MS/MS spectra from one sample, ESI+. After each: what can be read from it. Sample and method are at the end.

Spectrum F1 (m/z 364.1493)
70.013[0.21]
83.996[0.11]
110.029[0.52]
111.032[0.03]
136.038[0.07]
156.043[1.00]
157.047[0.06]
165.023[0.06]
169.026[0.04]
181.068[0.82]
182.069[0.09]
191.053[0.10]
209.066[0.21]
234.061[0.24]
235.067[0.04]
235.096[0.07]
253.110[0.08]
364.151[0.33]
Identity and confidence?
Formula candidates: C18H20F2N3O3+ 0.65. If right, neutral C18H19F2N3O3, [M+H]+. Retention time: 0.4 min.

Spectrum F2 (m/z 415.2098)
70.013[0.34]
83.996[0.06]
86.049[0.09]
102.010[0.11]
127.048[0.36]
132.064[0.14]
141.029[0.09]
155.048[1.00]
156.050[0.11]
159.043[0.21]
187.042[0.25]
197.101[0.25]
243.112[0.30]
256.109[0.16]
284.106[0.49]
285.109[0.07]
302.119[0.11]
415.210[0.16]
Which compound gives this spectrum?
By mass alone: 141.029 C5H5N2O3+, 132.064 C5H10NO3+. Retention time: 1.1 min.

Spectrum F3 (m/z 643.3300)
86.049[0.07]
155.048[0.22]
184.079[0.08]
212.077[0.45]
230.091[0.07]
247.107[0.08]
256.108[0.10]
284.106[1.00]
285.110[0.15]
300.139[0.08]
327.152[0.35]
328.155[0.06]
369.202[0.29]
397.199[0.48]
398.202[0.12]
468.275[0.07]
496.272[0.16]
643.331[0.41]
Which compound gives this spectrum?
Formula candidates: C31H51N2O10S+ 0.12. Retention time: 2.5 min.

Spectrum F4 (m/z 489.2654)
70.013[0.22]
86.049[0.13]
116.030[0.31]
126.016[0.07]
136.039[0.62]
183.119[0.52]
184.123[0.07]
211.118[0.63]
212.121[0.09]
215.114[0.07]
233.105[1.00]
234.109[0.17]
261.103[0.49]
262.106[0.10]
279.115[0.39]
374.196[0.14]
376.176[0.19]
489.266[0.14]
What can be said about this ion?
Formula candidates: C23H41N2O7S+ 0.08. Retention time: 2.8 min.

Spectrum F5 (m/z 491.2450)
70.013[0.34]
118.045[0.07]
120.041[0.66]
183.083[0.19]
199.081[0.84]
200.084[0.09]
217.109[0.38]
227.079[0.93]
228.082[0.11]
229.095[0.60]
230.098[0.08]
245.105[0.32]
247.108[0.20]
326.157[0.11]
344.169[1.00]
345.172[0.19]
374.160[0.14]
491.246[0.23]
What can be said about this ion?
Formula candidates: C22H39N2O8S+ 0.12. Retention time: 3.0 min.

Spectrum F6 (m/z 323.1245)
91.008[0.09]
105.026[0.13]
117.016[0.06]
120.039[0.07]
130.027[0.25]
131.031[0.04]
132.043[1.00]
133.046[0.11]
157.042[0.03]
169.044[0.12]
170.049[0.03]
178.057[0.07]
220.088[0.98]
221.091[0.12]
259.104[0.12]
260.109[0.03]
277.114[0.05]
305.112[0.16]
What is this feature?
Losses from the precursor: H2O to 305.112. Best ion formula, uncertain: C16H15N6O2+. Retention time: 3.2 min.
Candidates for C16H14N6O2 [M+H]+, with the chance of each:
0.43 O=C(NO)c1ccc(CN(c2cnccn2)c2cnccn2)cc1
0.57 something else

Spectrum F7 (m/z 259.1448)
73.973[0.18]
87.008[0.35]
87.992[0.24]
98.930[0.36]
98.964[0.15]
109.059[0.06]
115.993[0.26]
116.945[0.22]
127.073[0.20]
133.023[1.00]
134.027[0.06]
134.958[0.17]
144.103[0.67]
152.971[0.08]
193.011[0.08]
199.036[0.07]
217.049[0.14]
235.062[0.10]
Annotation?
By mass alone: 144.103 C7H14NO2+. Retention time: 3.3 min.

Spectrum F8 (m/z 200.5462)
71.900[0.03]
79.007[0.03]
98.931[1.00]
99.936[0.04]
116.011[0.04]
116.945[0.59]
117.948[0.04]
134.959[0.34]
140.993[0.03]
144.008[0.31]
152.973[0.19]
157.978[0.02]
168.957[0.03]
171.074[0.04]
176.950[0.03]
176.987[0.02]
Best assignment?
Likely inorganic or metal-containing ion. Retention time: 3.5 min.

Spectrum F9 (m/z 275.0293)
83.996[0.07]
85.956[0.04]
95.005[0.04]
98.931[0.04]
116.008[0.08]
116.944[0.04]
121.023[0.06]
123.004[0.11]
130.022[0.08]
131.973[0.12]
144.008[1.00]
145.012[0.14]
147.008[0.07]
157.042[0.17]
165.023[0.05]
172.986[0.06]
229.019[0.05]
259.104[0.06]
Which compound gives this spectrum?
Formula candidates: C10H9F2N2O3S+ 0.66. If right, neutral C10H8F2N2O3S, [M+H]+. Retention time: 3.5 min.

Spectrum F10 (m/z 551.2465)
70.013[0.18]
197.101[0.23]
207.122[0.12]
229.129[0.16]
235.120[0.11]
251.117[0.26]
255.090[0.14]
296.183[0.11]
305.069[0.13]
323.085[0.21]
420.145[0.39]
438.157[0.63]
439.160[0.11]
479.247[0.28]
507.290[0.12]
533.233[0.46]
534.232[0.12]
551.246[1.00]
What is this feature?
Losses from the precursor: H2O to 533.233. Retention time: 3.6 min.

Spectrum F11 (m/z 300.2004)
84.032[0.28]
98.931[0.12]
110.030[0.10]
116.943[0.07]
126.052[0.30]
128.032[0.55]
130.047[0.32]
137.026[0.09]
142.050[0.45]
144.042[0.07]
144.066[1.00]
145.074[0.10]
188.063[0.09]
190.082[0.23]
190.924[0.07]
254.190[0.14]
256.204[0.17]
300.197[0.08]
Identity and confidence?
No confident match or formula. Retention time: 3.8 min.

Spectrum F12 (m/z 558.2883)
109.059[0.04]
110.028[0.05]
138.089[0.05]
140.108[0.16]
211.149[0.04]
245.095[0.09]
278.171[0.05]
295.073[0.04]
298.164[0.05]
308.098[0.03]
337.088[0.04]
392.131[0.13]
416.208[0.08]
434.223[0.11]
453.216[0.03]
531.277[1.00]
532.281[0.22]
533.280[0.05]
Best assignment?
Losses from the precursor: HCN to 531.277. By mass alone: 140.108 C8H14NO+. Retention time: 3.9 min.

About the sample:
Species: Pseudomonas fluorescens
Acquired on: impact HD
This injection: strain: DSM 106121; setting: growth temperature 28 C; medium: DSMZ medium 535; extract: water
Project: Untargeted LC-MS/MS bacterial exometabolome
MassIVE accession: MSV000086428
